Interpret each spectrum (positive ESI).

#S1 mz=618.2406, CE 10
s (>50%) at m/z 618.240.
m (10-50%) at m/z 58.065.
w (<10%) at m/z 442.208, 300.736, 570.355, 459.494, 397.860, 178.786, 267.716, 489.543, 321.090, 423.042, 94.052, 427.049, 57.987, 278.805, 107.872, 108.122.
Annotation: Losses from the precursor: C6H8O6 to 442.208. Small ions: 58.065 C3H8N+. No confident formula. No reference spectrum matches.

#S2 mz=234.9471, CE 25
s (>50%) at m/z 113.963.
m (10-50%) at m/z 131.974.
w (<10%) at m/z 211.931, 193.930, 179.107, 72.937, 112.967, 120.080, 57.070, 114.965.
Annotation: Reads as inorganic or metal-containing ion.

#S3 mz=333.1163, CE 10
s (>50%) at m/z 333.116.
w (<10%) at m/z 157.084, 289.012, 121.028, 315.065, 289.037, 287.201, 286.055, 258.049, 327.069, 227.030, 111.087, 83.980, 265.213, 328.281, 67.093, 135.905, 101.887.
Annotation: Composition C12H22NaO9+; not identified further. This scan alone may not settle the call.

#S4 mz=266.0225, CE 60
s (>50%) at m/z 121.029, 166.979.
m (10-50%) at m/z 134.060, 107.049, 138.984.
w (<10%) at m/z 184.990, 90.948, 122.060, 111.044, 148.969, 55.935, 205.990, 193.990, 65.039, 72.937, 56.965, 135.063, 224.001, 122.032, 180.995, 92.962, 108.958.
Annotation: Tentative composition C8H11N3NaO2P2+.

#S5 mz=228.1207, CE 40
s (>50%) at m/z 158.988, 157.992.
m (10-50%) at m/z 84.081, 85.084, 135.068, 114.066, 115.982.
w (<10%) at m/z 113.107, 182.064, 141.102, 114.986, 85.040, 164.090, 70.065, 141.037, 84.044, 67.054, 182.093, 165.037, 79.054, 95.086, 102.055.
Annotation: Small ions: 102.055 C4H8NO2+, 84.081 C5H10N+, 70.065 C4H8N+. Possible markers: 84.081 (lysine or pipecolate immonium). No confident formula. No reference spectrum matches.

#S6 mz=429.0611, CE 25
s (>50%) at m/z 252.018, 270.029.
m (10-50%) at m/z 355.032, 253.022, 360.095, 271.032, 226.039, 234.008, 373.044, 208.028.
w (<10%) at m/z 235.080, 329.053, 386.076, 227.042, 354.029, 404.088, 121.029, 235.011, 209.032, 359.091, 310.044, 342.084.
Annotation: Reads as metal adduct ion.

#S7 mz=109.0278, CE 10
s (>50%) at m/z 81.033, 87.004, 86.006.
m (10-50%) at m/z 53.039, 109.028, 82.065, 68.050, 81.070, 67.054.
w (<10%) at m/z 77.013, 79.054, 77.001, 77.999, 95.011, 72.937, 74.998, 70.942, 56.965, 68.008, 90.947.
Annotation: Losses from the precursor: CO to 81.033. Small ions: 81.033 C5H5O+, 53.039 C4H5+. No confident formula. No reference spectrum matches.

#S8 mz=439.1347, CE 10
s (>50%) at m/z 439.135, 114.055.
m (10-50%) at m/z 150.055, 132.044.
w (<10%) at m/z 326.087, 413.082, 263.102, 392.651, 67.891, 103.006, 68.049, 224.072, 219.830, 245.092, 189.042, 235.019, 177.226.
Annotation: Small ions: 150.055 C8H8NO2+, 114.055 C5H8NO2+. Candidate ion formulas, none certain: C19H23N2O10+, score 0.47. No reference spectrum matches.

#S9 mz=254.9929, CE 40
s (>50%) at m/z 174.022 [C6H8NO3S+ loss of H3NS2], 105.978 [C2H4NS2+ loss of C4H7NO3S].
m (10-50%) at m/z 74.006 [C2H4NS+ loss of C4H7NO3S2], 120.996 [C3H5O3S+ loss of C3H6N2S2], 128.017 [C5H6NOS+ loss of CH5NO2S2], 55.018 [C3H3O+ loss of C3H8N2O2S3].
w (<10%) at m/z 84.081 [C5H10N+ loss of CHNO3S3], 156.012 [C6H6NO2S+ loss of H5NOS2], 120.012 [C3H6NO2S+ loss of C3H5NOS2], 96.045 [C5H6NO+ loss of CH5NO2S3], 129.996 [C4H4NO2S+ loss of C2H7NOS2], 136.973 [C3H5O2S2+ loss of C3H6N2OS], 153.999 [C3H8NO2S2+ loss of C3H3NOS], 122.027 [C3H8NO2S+ loss of C3H3NOS2], 88.952 [C2HS2+ loss of C4H10N2O3S], 203.979 [C6H6NO3S2+ loss of H5NS], 142.050, 132.012 [C4H6NO2S+ loss of C2H5NOS2], 73.029 [C3H5O2+ loss of C3H6N2OS3], 137.950, 120.924, 120.081.
Annotation: Tentative composition C6H11N2O3S3+.

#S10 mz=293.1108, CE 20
s (>50%) at m/z 214.084 [C11H13NNaO2+ loss of CH5NO3], 187.120 [C10H16N2Na+ loss of C2H2O5], 293.111 [precursor].
m (10-50%) at m/z 271.035, 231.110 [C11H16N2NaO2+ loss of CH2O3], 248.089 [C11H15NNaO4+ loss of CH3NO], 270.004, 289.008, 289.046, 205.131 [C10H18N2NaO+ loss of C2O4].
w (<10%) at m/z 219.110 [C10H16N2NaO2+ loss of C2H2O3], 270.997, 215.087, 253.025, 208.005, 249.121 [C11H18N2NaO3+ loss of CO2], 251.995, 188.124, 288.010, 274.881, 268.997, 287.007.
Annotation: Ion C12H18N2NaO5+, likely [M+Na]+ of C12H18N2O5; structure open.

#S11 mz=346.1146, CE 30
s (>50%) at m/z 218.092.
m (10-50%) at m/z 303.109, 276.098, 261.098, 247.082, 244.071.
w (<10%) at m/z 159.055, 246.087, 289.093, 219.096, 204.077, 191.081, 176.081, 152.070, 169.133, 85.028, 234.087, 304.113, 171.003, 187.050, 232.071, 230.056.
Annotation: Losses from the precursor: HNCO to 303.109. No confident formula. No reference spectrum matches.

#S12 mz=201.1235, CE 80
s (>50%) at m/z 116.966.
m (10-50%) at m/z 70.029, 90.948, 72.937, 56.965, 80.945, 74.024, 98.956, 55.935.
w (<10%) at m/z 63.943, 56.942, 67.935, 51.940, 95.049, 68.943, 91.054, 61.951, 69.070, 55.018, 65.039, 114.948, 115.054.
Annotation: Composition C9H17N2O3+; not identified further. This scan alone may not settle the call. Some main peaks are unassigned, so the spectrum may be mixed.

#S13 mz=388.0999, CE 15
s (>50%) at m/z 388.100 [precursor].
m (10-50%) at m/z 186.106 [C8H16N3S+], 267.080 [C12H15N2O3S+ loss of C3H7NO2S], 220.097 [C12H14NO3+ loss of C3H8N2O2S2], 241.031 [C6H13N2O4S2+ loss of C9H9NO].
w (<10%) at m/z 195.026, 325.067 [C14H17N2O3S2+ loss of CH5NO2], 235.108 [C12H15N2O3+ loss of C3H7NO2S2], 212.092 [C10H14NO4+ loss of C5H8N2OS2], 327.033, 309.022, 373.044, 327.993, 174.092 [C11H12NO+], 284.003, 212.128 [C11H18NO3+ loss of C4H4N2O2S2], 122.027 [C3H8NO2S+], 370.090 [C15H20N3O4S2+ loss of H2O], 177.999 [C5H8NO2S2+], 189.103 [C11H13N2O+ loss of C4H9NO4S2], 210.972, 210.113.
Annotation: Ion C15H22N3O5S2+, likely [M+H]+ of C15H21N3O5S2; structure open.
Possible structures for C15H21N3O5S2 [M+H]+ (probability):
  9% NC(CSSCC(N)C(=O)NC(Cc1ccccc1)C(=O)O)C(=O)O (in silico)
  4% Cys-Tyr-Cys, NC(CS)C(=O)NC(Cc1ccc(O)cc1)C(=O)NC(CS)C(=O)O
  3% NC(CSSCC(NC(=O)C(N)Cc1ccccc1)C(=O)O)C(=O)O (in silico)
  84% something else

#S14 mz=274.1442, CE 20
s (>50%) at m/z 274.144 [precursor].
w (<10%) at m/z 196.113 [C14H14N+ loss of C2H6O3], 270.029, 231.102 [C14H15O3+ loss of C2H5N], 142.939, 252.018.
Annotation: Ion C16H20NO3+, likely [M+H]+ of C16H19NO3; structure open.
Possible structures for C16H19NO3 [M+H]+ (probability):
  25% beta-ERYTHROIDINE, COC1C=CC2=CCN3CCC4=C(CC(=O)OC4)C23C1
  5% COC1C=CC2=CCN3CCC4=C(C=C(O)OC4)C23C1
  70% something else

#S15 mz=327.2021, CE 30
s (>50%) at m/z 89.060 [C4H9O2+].
m (10-50%) at m/z 133.086 [C6H13O3+ loss of C8H18O5], 151.040 [C8H7O3+ loss of C6H24O5], 134.060, 240.019, 98.984, 152.071, 222.008, 158.988.
w (<10%) at m/z 110.071, 303.979, 87.044 [C4H7O2+], 178.226, 223.019, 280.906, 151.059, 230.044, 156.077, 70.065, 206.082, 85.029, 150.055.
Annotation: Tentatively heptaethylene glycol, OCCOCCOCCOCCOCCOCCOCCO (C14H30O8, [M+H]+). Likely class: Organooxygen compounds.
Possible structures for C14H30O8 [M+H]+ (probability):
  62% heptaethylene glycol, OCCOCCOCCOCCOCCOCCOCCO
  38% something else

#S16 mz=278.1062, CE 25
s (>50%) at m/z 77.006 [C2H5OS+], 94.032 [C2H8NOS+ loss of C9H12O4], 130.050 [C5H8NO3+ loss of C6H12O2S].
m (10-50%) at m/z 88.040 [C3H6NO2+ loss of C8H14O3S], 122.027 [C3H8NO2S+ loss of C8H12O3], 97.065 [C6H9O+ loss of C5H11NO4S], 232.072, 219.069 [C9H15O4S+ loss of C2H5NO], 201.058 [C9H13O3S+ loss of C2H7NO2], 236.024, 234.088, 79.054 [C6H7+ loss of C5H13NO5S], 164.038 [C5H10NO3S+ loss of C6H10O2], 121.065 [C8H9O+ loss of C3H11NO4S], 174.103, 236.173, 149.060 [C9H9O2+ loss of C2H11NO3S], 278.102.
w (<10%) at m/z 76.022 [C2H6NS+], 242.085 [C11H16NO3S+ loss of 2 H2O], 155.053 [C8H11OS+ loss of C3H9NO4], 162.022 [C5H8NO3S+ loss of C6H12O2].
Annotation: Ion C11H20NO5S+, likely [M+H]+ of C11H19NO5S; structure open. Likely class: Carboxylic acids and derivatives.
Possible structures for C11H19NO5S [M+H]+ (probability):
  20% CCOC(=O)CC(C)SCC(NC(C)=O)C(=O)O
  3% CC(=O)NC(CSCC1CCC(CO)O1)C(=O)O
  77% something else

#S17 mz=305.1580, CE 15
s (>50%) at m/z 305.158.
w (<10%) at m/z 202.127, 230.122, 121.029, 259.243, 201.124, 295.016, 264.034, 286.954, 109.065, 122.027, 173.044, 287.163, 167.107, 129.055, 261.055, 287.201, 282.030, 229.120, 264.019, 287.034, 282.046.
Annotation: Small ions: 129.055 C6H9O3+, 109.065 C7H9O+. No confident formula. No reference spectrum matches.

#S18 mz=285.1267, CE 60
s (>50%) at m/z 100.076 [C5H10NO+ loss of C8H11NO2S].
m (10-50%) at m/z 84.081 [C5H10N+], 116.966, 58.065 [C3H8N+].
w (<10%) at m/z 56.965, 72.044 [C3H6NO+], 70.065 [C4H8N+], 79.054 [C6H7+], 91.054 [C7H7+ loss of C6H14N2O3S], 94.065 [C6H8N+ loss of C7H13NO3S], 187.022, 105.070 [C8H9+ loss of C5H12N2O3S], 95.049 [C6H7O+ loss of C7H14N2O2S], 90.948, 155.027 [C6H7N2OS+ loss of C7H14O2], 169.032 [C8H9O2S+ loss of C5H12N2O], 67.054 [C5H7+], 81.070, 107.049, 252.910, 109.065, 93.070.
Annotation: Ion C13H21N2O3S+, likely [M+H]+ of C13H20N2O3S; structure open.

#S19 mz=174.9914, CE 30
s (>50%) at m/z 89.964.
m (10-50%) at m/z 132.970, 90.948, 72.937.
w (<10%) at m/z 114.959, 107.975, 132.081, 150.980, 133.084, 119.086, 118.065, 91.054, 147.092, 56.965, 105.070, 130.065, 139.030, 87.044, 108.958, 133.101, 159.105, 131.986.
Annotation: Reads as inorganic or metal-containing ion.

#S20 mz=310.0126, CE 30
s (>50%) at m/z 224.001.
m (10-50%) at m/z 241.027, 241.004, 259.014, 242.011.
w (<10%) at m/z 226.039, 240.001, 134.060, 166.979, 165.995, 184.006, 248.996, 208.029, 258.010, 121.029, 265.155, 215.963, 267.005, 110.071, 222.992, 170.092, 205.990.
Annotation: Reads as metal adduct ion.

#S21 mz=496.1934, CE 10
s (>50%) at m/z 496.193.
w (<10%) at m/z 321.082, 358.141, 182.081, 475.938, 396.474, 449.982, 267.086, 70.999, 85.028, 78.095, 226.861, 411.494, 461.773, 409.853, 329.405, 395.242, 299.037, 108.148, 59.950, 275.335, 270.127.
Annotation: Composition C22H30N3O10+; not identified further. This scan alone may not settle the call.

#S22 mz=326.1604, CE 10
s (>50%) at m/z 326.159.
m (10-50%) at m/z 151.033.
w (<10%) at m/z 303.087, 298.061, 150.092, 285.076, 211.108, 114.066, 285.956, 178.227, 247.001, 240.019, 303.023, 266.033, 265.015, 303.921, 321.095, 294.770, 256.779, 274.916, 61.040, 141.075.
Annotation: Tentative composition C16H24NO6+. This scan alone may not settle the call.

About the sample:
Species named by the depositors: Homo sapiens
Dataset: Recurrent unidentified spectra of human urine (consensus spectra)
